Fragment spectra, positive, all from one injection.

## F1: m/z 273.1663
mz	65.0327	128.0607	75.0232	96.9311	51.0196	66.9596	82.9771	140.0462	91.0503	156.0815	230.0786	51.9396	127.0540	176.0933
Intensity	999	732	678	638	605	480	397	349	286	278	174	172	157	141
By mass alone: 127.0540 C10H7+. No formula scored well. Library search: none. Retention 77 s.

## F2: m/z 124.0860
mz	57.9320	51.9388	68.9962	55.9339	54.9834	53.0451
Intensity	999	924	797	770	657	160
Reads as inorganic or metal-containing ion. Estimated probability 0.80. Retention 78 s.

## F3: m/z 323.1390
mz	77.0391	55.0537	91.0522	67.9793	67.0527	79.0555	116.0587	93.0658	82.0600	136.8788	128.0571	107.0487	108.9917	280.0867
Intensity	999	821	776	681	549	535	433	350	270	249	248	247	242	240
By mass alone: 79.0555 C6H7+, 77.0391 C6H5+, 55.0537 C4H7+. No formula scored well. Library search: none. Retention 78 s.

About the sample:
Organism: Antarctic bacteria
MS platform: Agilent QTOF
Study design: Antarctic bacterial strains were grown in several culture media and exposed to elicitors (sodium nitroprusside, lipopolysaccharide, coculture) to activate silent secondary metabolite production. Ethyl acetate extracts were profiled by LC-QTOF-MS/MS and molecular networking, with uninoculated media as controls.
Medium: ISP4
Title: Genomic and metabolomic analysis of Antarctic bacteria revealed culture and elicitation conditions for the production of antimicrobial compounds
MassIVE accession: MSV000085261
